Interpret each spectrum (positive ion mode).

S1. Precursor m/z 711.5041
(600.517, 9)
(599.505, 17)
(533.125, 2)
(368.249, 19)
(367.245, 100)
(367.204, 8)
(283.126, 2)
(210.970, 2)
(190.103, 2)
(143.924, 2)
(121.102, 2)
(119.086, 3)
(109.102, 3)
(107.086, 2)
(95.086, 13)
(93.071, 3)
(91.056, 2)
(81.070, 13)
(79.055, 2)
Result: A weak lead: FA 19:1;O3, C19H36O5, [2M+Na]+. Another ion of the same compound would help confirm this. (p = 0.54). RT = 4.3 min

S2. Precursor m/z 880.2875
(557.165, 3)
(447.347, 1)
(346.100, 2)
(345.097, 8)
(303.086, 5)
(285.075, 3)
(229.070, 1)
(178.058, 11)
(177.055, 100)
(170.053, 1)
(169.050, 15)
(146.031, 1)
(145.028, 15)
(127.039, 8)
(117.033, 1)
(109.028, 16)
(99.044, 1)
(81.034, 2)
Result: [M+NH4]+ of C40H46O21; a weak lead is COc1cc(C=CC(=O)OCC2OC(COC(C)=O)(OC3OC(COC(C)=O)C(O)C(OC(C)=O)C3OC(C)=O)C(OC(=O)C=Cc3ccc(O)c(OC)c3)C2O)ccc1O or something close to it. Likely class: Carboxylic acids and derivatives. (p = 0.53). RT = 4.2 min.
Ranked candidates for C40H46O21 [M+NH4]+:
  COc1cc(C=CC(=O)OCC2OC(COC(C)=O)(OC3OC(COC(C)=O)C(OC(C)=O)C(O)C3OC(C)=O)C(OC(=O)C=Cc3ccc(O)c(OC)c3)C2O)ccc1O 30%
  COc1cc(C=CC(=O)OCC2OC(COC(C)=O)(OC3OC(COC(C)=O)C(O)C(OC(C)=O)C3OC(C)=O)C(OC(=O)C=Cc3ccc(O)c(OC)c3)C2O)ccc1O 19%
  COc1cc(C=CC(=O)OCC2OC(COC(C)=O)(OC3OC(COC(C)=O)C(OC(C)=O)C(OC(C)=O)C3O)C(OC(=O)C=Cc3ccc(O)c(OC)c3)C2O)ccc1O 9%
  other 42%

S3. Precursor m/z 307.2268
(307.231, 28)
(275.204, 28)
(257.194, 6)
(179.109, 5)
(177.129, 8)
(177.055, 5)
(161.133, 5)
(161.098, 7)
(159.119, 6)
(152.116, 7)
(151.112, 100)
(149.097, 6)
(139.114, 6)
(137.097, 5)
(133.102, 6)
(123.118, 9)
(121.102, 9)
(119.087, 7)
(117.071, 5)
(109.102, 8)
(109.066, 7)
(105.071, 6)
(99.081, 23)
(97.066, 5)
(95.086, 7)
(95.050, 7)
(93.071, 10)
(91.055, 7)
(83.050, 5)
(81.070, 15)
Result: The ion is C19H31O3+. This scan alone may not settle the call. (p = 0.95). RT = 4.2 min.
Ranked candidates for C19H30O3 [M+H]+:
  CCC=CCC1C(=O)C=CC1CCCCCCCC(=O)OC 11%
  other 89%

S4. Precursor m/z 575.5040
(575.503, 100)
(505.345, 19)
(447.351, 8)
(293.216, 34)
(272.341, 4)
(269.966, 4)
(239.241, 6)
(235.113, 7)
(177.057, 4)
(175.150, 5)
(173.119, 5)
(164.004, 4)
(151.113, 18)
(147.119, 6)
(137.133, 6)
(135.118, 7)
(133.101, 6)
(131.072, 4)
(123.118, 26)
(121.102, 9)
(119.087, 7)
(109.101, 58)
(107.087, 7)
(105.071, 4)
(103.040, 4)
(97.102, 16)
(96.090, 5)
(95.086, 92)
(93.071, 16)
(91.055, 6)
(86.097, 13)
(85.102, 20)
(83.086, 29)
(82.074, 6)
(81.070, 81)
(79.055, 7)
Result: Low-mass fragments fit 109.101 C8H13+, 95.086 C7H11+, 81.070 C6H9+. RT = 4.2 min

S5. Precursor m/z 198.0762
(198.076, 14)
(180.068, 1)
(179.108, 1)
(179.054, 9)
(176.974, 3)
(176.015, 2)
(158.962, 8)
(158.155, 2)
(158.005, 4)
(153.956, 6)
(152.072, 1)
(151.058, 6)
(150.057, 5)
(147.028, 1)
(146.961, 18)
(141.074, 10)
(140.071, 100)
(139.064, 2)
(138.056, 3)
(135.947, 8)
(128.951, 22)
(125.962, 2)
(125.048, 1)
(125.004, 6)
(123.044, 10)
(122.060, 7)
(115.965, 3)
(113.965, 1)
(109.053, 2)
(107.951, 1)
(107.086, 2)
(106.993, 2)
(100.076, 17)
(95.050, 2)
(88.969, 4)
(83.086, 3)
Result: Peaks explained: 140.071 C7H10NO2+, 123.044 C7H7O2+, 100.076 C5H10NO+. Ion formula probably C9H12NO4+. (p = 0.60). RT = 4.3 min

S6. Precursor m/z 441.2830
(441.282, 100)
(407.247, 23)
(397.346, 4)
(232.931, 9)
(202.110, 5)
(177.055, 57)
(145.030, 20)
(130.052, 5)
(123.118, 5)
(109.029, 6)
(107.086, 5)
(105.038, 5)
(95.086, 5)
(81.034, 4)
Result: Low-mass fragments fit 107.086 C8H11+, 95.086 C7H11+, 81.034 C5H5O+. RT = 4.1 min

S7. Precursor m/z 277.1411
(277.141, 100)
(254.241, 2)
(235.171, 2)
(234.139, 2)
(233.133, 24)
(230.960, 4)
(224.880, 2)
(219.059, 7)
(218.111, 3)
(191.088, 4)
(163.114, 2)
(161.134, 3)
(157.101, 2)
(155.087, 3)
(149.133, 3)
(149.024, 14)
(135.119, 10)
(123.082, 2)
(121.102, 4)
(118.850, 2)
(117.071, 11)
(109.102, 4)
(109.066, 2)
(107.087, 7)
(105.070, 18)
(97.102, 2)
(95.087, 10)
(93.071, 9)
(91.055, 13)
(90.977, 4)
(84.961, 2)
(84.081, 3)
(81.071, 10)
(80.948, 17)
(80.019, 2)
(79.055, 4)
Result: Low-mass fragments fit 109.102 C8H13+, 105.070 C8H9+, 91.055 C7H7+. RT = 4.2 min

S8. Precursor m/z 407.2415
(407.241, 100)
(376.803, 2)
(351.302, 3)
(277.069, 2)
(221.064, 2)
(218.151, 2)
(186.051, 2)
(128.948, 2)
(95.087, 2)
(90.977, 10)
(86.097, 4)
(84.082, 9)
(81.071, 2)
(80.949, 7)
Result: Low-mass fragments fit 86.097 C5H12N+, 84.082 C5H10N+, 81.071 C6H9+. RT = 4.2 min

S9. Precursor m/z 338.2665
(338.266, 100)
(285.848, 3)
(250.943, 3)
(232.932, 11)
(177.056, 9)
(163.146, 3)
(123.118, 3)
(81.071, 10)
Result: The ion is C18H37NNaO3+. Another ion of the same compound would help confirm this. RT = 4.3 min

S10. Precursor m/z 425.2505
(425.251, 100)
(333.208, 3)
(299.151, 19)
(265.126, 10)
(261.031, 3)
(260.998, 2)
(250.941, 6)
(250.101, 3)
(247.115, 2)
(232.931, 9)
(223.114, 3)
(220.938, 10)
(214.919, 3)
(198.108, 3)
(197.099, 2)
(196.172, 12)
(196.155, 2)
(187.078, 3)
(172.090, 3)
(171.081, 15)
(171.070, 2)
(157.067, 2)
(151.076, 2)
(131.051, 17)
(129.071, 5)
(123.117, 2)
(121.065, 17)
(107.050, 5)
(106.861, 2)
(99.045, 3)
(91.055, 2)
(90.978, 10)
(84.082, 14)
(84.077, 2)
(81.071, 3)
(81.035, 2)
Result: Low-mass fragments fit 121.065 C8H9O+, 107.050 C7H7O+, 84.082 C5H10N+. RT = 4.2 min

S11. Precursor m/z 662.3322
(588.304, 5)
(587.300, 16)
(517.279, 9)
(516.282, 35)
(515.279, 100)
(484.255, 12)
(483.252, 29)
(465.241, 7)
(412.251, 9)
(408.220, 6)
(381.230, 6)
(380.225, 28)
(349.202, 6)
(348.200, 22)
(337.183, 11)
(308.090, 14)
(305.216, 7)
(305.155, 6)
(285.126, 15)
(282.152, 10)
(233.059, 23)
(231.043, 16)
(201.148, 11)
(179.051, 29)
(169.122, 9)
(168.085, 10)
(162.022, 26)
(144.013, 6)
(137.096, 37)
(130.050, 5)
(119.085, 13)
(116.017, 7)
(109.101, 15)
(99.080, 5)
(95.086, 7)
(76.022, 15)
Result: Losses from the precursor: C2H5NO2 to 587.300. Peaks explained: 587.300 C28H47N2O9S+, 515.279 C25H43N2O7S+, 380.225 C21H34NO3S+, 162.022 C5H8NO3S+, 137.096 C9H13O+, 109.101 C8H13+. Ion formula probably C30H52N3O11S+. (p = 0.77). RT = 4.2 min

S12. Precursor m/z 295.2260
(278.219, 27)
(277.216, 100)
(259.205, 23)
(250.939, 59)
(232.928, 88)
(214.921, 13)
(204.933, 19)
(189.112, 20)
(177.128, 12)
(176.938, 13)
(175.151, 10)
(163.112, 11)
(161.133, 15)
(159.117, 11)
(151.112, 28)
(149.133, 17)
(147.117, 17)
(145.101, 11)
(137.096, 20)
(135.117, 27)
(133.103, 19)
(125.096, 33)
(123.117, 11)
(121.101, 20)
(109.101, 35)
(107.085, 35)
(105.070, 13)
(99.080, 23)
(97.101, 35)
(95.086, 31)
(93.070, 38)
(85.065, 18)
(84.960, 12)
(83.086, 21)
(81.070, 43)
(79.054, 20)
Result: Losses from the precursor: H2O to 277.216, 2 H2O to 259.205. Ion formula probably C18H31O3+. (p = 0.56). RT = 4.3 min

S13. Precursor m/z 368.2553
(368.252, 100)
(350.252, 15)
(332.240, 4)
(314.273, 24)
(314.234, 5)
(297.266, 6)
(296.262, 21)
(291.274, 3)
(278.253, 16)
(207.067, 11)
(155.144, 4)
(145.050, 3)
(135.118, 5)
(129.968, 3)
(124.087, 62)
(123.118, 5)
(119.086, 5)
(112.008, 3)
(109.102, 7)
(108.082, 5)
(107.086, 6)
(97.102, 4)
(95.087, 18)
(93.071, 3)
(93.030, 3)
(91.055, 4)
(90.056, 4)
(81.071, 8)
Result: Low-mass fragments fit 109.102 C8H13+, 107.086 C8H11+, 81.071 C6H9+. RT = 4.2 min

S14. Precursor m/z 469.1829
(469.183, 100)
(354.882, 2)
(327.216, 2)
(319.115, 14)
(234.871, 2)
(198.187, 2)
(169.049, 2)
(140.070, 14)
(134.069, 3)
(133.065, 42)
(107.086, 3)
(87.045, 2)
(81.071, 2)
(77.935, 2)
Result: Ion formula probably C24H30NaO8+. (p = 0.54). RT = 4.2 min

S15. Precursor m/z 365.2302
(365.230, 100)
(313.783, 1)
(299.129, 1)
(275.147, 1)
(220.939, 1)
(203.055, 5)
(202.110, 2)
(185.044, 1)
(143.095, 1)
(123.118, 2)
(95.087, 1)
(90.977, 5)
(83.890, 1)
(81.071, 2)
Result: The ion is C21H33O5+. This scan alone may not settle the call. RT = 4.2 min

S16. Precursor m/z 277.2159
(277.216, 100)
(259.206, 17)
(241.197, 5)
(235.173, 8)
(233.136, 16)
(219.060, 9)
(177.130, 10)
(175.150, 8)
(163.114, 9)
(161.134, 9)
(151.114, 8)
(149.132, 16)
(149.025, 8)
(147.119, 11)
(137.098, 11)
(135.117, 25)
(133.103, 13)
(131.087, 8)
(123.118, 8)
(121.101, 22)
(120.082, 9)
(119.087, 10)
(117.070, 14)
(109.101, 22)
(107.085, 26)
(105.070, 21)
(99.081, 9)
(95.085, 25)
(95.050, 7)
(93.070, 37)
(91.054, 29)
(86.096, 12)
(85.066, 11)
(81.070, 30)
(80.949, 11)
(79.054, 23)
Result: Losses from the precursor: H2O to 259.206. Low-mass fragments fit 93.070 C7H9+, 91.054 C7H7+, 81.070 C6H9+. RT = 4.3 min

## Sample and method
Organism: Zea mays
MS platform: Q-Exactive
Preparation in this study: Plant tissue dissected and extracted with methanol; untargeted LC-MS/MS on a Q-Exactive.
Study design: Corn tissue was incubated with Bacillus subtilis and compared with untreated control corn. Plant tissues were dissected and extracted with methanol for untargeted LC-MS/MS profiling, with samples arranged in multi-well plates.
This injection: material: corn plant tissue; treatment: untreated control; extract: methanol
Study: Corn-Bacillus Interaction V
